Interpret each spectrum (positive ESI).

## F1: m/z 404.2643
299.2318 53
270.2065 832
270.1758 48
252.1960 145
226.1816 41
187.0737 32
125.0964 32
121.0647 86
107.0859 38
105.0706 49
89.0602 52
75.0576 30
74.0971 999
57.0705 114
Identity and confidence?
Ion formula probably C20H38NO7+. A better scan would help confirm this. RT = 351 s.
Fragment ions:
- 270.2065 C15H28NO3+
- 252.1960 C15H26NO2+
- 226.1816 C13H24NO2+
- 121.0647 C8H9O+
- 105.0706 C8H9+
- 89.0602 C4H9O2+
- 57.0705 C4H9+

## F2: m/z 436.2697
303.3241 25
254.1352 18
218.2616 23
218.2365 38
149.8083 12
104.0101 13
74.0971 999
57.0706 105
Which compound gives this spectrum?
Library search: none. Tentative formulas, best first: C24H38NO6+ (60% of fragment height). Small ions: 74.0971 C4H12N+, 57.0706 C4H9+. RT = 377 s

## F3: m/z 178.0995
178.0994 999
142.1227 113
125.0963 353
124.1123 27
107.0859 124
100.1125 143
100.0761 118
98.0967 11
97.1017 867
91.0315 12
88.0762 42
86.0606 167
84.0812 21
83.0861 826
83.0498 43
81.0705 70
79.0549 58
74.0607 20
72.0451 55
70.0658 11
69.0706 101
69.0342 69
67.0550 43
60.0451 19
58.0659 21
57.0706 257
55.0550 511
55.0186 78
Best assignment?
C8H17ClNO+; most likely C8H16ClNO as [M+H]+. No structure assigned. RT = 350 s.
Candidates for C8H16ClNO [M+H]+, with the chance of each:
- 8-chlorooctanamide, NC(=O)CCCCCCCCl 0.34
- 3-chlorooctanamide, CCCCCC(Cl)CC(N)=O 0.06
- other 0.60
Fragment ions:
- 178.0994 C8H17ClNO+ precursor
- 142.1227 C8H16NO+ (HCl lost)
- 100.1125 C6H14N+ (C2H3ClO lost)
- 100.0761 C5H10NO+ (C3H7Cl lost)
- 97.1017 C7H13+ (CH4ClNO lost)
- 88.0762 C4H10NO+ (C4H7Cl lost)
- 86.0606 C4H8NO+ (C4H9Cl lost)
- 83.0861 C6H11+ (C2H6ClNO lost)
- 83.0498 C5H7O+ (C3H10ClN lost)
- 81.0705 C6H9+ (C2H8ClNO lost)
- 79.0549 C6H7+ (C2H10ClNO lost)
- 72.0451 C3H6NO+
- 69.0706 C5H9+
- 69.0342 C4H5O+
- 67.0550 C5H7+
- 57.0706 C4H9+
- 55.0550 C4H7+
- 55.0186 C3H3O+

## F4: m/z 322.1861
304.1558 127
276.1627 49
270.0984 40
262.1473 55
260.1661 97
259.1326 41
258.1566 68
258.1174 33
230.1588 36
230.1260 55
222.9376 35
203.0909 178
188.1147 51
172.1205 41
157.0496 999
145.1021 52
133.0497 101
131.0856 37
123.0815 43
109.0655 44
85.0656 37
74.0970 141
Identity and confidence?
C14H28NO7+; most likely C14H24O7 as [M+NH4]+. No structure assigned. RT = 359 s.
Candidates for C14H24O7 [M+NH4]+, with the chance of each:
- CCCCOC(=O)CC(O)(CC(=O)OCC)C(=O)OCC 0.08
- CCOC(=O)CC(O)(CC(=O)OC(C)(C)C)C(=O)OCC (in silico) 0.08
- triethyl 2-ethoxypropane-1,2,3-tricarboxylate, CCOC(=O)CC(CC(=O)OCC)(OCC)C(=O)OCC 0.03
- other 0.81
Fragment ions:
- 157.0496 C7H9O4+
- 145.1021 C11H13+
- 133.0497 C5H9O4+
- 123.0815 C8H11O+
- 109.0655 C7H9O+

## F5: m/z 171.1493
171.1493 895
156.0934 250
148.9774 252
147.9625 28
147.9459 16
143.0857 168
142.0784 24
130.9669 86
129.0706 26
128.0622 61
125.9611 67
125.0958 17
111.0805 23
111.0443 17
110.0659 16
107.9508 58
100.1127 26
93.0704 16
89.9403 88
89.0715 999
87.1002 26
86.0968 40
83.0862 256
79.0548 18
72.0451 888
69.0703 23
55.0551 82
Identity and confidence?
Tentatively 3-Cyclohexyl-1,1-dimethylurea, CN(C)C(=O)NC1CCCCC1 (C9H18N2O, [M+H]+). RT = 367 s.
Candidates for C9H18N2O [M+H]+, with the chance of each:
- 3-Cyclohexyl-1,1-dimethylurea, CN(C)C(=O)NC1CCCCC1 0.55
- other 0.45
Fragment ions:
- 171.1493 C9H19N2O+ precursor
- 89.0715 C3H9N2O+ (C6H10 lost)
- 86.0968 C5H12N+ (C4H7NO lost)
- 83.0862 C6H11+ (C3H8N2O lost)
- 72.0451 C3H6NO+ (C6H13N lost)
- 55.0551 C4H7+

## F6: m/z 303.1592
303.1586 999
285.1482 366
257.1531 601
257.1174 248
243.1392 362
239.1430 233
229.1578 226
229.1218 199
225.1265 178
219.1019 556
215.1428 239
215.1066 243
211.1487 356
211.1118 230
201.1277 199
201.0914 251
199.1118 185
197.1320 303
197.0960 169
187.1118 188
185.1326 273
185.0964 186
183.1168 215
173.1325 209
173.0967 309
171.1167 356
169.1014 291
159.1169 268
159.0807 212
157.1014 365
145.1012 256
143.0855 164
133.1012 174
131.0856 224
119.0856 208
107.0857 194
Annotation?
Composition C18H23O4+; not identified further. RT = 362 s.
Fragment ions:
- 303.1586 C18H23O4+ precursor
- 257.1174 C16H17O3+ (C2H6O lost)
- 243.1392 C16H19O2+ (C2H4O2 lost)
- 239.1430 C17H19O+ (CH2O2 + H2O lost)
- 219.1019 C13H15O3+ (C5H8O lost)
- 215.1428 C15H19O+ (C3H4O3 lost)
- 215.1066 C14H15O2+ (C4H8O2 lost)
- 211.1487 C16H19+ (C2H4O4 lost)
- 211.1118 C15H15O+ (C3H8O3 lost)
- 201.1277 C14H17O+
- 201.0914 C13H13O2+
- 199.1118 C14H15O+
- 197.0960 C14H13O+
- 187.1118 C13H15O+
- 185.1326 C14H17+
- 185.0964 C13H13O+
- 183.1168 C14H15+
- 173.1325 C13H17+
- 173.0967 C12H13O+
- 171.1167 C13H15+
- 169.1014 C13H13+
- 159.1169 C12H15+
- 159.0807 C11H11O+
- 157.1014 C12H13+
- 145.1012 C11H13+
- 143.0855 C11H11+
- 133.1012 C10H13+
- 131.0856 C10H11+
- 119.0856 C9H11+
- 107.0857 C8H11+

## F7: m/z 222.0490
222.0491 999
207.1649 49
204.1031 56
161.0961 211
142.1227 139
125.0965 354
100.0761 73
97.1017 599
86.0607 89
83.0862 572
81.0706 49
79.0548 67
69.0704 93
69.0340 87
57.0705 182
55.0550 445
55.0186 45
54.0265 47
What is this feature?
Ion formula probably C8H17BrNO+. RT = 374 s.
Candidates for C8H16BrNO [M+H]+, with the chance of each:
- CCCCCC(Br)CC(N)=O (in silico) 0.06
- 8-bromooctanamide, NC(=O)CCCCCCCBr 0.04
- other 0.90
Fragment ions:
- 222.0491 C8H17BrNO+ precursor
- 142.1227 C8H16NO+ (HBr lost)
- 100.0761 C5H10NO+
- 97.1017 C7H13+
- 86.0607 C4H8NO+
- 83.0862 C6H11+
- 81.0706 C6H9+
- 79.0548 C6H7+
- 69.0704 C5H9+
- 69.0340 C4H5O+
- 57.0705 C4H9+
- 55.0550 C4H7+
- 55.0186 C3H3O+

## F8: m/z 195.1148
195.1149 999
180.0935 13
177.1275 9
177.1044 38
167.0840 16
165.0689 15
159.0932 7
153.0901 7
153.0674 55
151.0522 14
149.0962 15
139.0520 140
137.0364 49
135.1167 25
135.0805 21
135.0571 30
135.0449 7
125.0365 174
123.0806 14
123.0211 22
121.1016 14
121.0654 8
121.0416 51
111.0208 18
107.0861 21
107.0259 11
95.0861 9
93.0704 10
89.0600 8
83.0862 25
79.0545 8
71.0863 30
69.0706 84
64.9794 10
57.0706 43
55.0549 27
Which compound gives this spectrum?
[M+H]+ of C8H19O3P; a weak lead is Octylphosphonic acid, CCCCCCCCP(=O)(O)O or something close to it. Class: Organic phosphonic acids and derivatives. RT = 376 s.
Candidates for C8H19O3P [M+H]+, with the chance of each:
- Octylphosphonic acid, CCCCCCCCP(=O)(O)O 0.28
- other 0.72
Fragment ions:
- 195.1149 C8H20O3P+ precursor
- 167.0840 C6H16O3P+ (C2H4 lost)
- 165.0689 C6H14O3P+ (C2H6 lost)
- 153.0674 C5H14O3P+ (C3H6 lost)
- 151.0522 C5H12O3P+ (C3H8 lost)
- 139.0520 C4H12O3P+ (C4H8 lost)
- 137.0364 C4H10O3P+ (C4H10 lost)
- 125.0365 C3H10O3P+ (C5H10 lost)
- 123.0211 C3H8O3P+ (C5H12 lost)
- 111.0208 C2H8O3P+ (C6H12 lost)
- 107.0861 C8H11+ (H9O3P lost)
- 95.0861 C7H11+
- 93.0704 C7H9+
- 83.0862 C6H11+
- 79.0545 C6H7+
- 71.0863 C5H11+
- 69.0706 C5H9+
- 57.0706 C4H9+
- 55.0549 C4H7+

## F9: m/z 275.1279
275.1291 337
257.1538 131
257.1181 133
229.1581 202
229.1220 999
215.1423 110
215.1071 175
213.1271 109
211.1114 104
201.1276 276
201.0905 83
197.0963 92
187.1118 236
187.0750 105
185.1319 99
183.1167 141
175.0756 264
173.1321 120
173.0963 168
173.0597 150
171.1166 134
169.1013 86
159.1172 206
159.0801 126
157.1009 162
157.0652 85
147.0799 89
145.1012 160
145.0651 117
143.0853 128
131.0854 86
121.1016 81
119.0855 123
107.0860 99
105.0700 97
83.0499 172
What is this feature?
Composition C16H19O4+; not identified further. RT = 370 s.
Fragment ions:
- 275.1291 C16H19O4+ precursor
- 257.1181 C16H17O3+ (H2O lost)
- 215.1071 C14H15O2+ (C2H4O2 lost)
- 211.1114 C15H15O+ (CH2O2 + H2O lost)
- 201.1276 C14H17O+ (C2H2O3 lost)
- 197.0963 C14H13O+ (C2H6O3 lost)
- 187.1118 C13H15O+ (C3H4O3 lost)
- 183.1167 C14H15+ (C2H4O4 lost)
- 175.0756 C11H11O2+
- 173.1321 C13H17+
- 173.0963 C12H13O+
- 173.0597 C11H9O2+
- 171.1166 C13H15+
- 169.1013 C13H13+
- 159.1172 C12H15+
- 159.0801 C11H11O+
- 157.1009 C12H13+
- 157.0652 C11H9O+
- 145.1012 C11H13+
- 145.0651 C10H9O+
- 143.0853 C11H11+
- 131.0854 C10H11+
- 121.1016 C9H13+
- 119.0855 C9H11+
- 107.0860 C8H11+
- 105.0700 C8H9+
- 83.0499 C5H7O+

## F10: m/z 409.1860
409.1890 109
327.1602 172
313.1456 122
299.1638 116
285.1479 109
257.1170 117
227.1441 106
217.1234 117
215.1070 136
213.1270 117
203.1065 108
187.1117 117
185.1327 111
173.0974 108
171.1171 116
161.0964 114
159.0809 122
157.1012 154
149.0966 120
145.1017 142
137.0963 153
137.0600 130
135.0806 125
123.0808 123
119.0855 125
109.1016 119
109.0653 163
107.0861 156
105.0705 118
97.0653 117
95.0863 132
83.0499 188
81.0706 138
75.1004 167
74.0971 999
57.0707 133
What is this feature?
Ion formula probably C21H29O8+. A better scan would help confirm this. RT = 349 s.
Fragment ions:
- 409.1890 C21H29O8+ precursor
- 327.1602 C20H23O4+ (CH6O4 lost)
- 227.1441 C16H19O+
- 217.1234 C14H17O2+
- 215.1070 C14H15O2+
- 203.1065 C13H15O2+
- 187.1117 C13H15O+
- 185.1327 C14H17+
- 173.0974 C12H13O+
- 171.1171 C13H15+
- 161.0964 C11H13O+
- 159.0809 C11H11O+
- 157.1012 C12H13+
- 149.0966 C10H13O+
- 145.1017 C11H13+
- 137.0963 C9H13O+
- 137.0600 C8H9O2+
- 135.0806 C9H11O+
- 123.0808 C8H11O+
- 119.0855 C9H11+
- 109.1016 C8H13+
- 109.0653 C7H9O+
- 107.0861 C8H11+
- 105.0705 C8H9+
- 97.0653 C6H9O+
- 95.0863 C7H11+
- 83.0499 C5H7O+
- 81.0706 C6H9+
- 57.0707 C4H9+

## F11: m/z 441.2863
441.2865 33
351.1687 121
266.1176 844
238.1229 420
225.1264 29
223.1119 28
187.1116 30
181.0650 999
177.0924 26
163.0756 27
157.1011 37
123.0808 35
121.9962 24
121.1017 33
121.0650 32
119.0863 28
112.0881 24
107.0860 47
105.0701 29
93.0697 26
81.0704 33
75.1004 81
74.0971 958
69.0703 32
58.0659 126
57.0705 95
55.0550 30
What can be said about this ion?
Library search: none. Tentative formulas, best first: C25H37N4O3+ (81% of fragment height). Small ions: 74.0971 C4H12N+, 57.0705 C4H9+. RT = 364 s

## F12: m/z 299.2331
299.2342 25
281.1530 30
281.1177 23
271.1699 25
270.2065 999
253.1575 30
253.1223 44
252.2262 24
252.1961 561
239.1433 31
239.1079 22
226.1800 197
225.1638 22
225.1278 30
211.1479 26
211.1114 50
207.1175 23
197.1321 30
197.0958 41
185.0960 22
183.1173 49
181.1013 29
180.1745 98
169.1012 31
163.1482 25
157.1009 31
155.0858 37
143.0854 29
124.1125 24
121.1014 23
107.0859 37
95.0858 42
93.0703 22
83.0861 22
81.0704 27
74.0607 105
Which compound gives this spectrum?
Ion formula probably C16H31N2O3+. A better scan would help confirm this. RT = 352 s.
Fragment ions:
- 299.2342 C16H31N2O3+ precursor
- 270.2065 C15H28NO3+ (CH3N lost)
- 252.1961 C15H26NO2+ (CH5NO lost)
- 226.1800 C13H24NO2+ (C3H7NO lost)
- 180.1745 C12H22N+
- 95.0858 C7H11+
- 74.0607 C3H8NO+

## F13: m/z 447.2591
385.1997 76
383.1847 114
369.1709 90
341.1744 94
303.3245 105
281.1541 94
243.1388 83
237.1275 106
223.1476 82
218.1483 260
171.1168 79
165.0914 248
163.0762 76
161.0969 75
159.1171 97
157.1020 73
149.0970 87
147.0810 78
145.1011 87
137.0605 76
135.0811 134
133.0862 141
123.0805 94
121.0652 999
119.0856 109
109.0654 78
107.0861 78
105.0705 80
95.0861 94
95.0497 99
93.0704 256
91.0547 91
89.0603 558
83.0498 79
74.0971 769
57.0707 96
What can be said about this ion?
C22H39O9+; most likely C22H38O9 as [M+H]+. No structure assigned. RT = 369 s.
Candidates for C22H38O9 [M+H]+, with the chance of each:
- OCCOCCOCCOCCOCCOCCOCCOCCOc1ccccc1 0.36
- other 0.64
Fragment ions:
- 243.1388 C16H19O2+
- 237.1275 C17H17O+
- 171.1168 C13H15+
- 165.0914 C10H13O2+
- 163.0762 C10H11O2+
- 161.0969 C11H13O+
- 159.1171 C12H15+
- 157.1020 C12H13+
- 149.0970 C10H13O+
- 147.0810 C10H11O+
- 145.1011 C11H13+
- 137.0605 C8H9O2+
- 135.0811 C9H11O+
- 133.0862 C6H13O3+
- 123.0805 C8H11O+
- 121.0652 C8H9O+
- 119.0856 C9H11+
- 109.0654 C7H9O+
- 107.0861 C8H11+
- 105.0705 C8H9+
- 95.0861 C7H11+
- 95.0497 C6H7O+
- 93.0704 C7H9+
- 91.0547 C7H7+
- 89.0603 C4H9O2+
- 83.0498 C5H7O+
- 57.0707 C4H9+

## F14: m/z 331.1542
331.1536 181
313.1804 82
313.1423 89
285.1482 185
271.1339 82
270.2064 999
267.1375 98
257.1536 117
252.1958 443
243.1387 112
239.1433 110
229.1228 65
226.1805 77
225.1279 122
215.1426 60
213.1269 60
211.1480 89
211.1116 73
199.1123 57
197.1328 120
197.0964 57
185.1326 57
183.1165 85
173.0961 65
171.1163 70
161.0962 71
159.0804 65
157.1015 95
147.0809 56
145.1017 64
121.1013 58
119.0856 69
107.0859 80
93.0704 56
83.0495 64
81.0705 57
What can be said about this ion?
C19H23O5+; most likely C19H22O5 as [M+H]+. No structure assigned. Much of the strong signal is not assigned to this ion. RT = 351 s

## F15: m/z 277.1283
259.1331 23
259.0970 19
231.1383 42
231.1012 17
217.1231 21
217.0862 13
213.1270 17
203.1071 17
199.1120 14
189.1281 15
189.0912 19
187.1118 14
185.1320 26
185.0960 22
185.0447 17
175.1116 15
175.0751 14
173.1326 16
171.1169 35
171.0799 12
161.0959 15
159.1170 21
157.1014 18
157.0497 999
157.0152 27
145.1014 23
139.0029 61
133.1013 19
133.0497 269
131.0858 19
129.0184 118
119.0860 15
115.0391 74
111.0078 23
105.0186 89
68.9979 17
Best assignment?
Tentatively Triethyl citrate, CCOC(=O)CC(O)(CC(=O)OCC)C(=O)OCC (C12H20O7, [M+H]+). RT = 359 s.
Candidates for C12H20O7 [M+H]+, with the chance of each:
- Triethyl citrate, CCOC(=O)CC(O)(CC(=O)OCC)C(=O)OCC 0.62
- other 0.38
Fragment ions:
- 157.0497 C7H9O4+
- 133.0497 C5H9O4+
- 129.0184 C5H5O4+
- 115.0391 C5H7O3+
- 105.0186 C3H5O4+

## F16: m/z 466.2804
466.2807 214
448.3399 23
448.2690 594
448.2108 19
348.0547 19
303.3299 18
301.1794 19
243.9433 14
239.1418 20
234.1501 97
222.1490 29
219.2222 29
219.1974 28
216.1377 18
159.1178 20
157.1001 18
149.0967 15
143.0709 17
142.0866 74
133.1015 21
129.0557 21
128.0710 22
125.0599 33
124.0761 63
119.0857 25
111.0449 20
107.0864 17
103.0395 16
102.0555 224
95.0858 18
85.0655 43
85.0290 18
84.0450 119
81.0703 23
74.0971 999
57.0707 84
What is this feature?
Ion formula probably C25H40NO7+. RT = 375 s.
Fragment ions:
- 466.2807 C25H40NO7+ precursor
- 234.1501 C14H20NO2+
- 142.0866 C7H12NO2+
- 124.0761 C7H10NO+
- 102.0555 C4H8NO2+
- 85.0655 C5H9O+
- 84.0450 C4H6NO+
- 74.0971 C4H12N+
- 57.0707 C4H9+

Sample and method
Source given for the study: environmental samples
MS platform: Q Exactive HF
Preparation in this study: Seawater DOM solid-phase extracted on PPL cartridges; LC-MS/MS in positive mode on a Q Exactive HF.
Material: seawater dissolved organic matter
Extract: PPL solid-phase extraction
Setting: incubation experiment E1
Method: LC-MS/MS positive mode, Q Exactive HF
Project: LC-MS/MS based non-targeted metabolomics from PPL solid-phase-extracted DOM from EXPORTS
Tags: DOM, LC-MS/MS
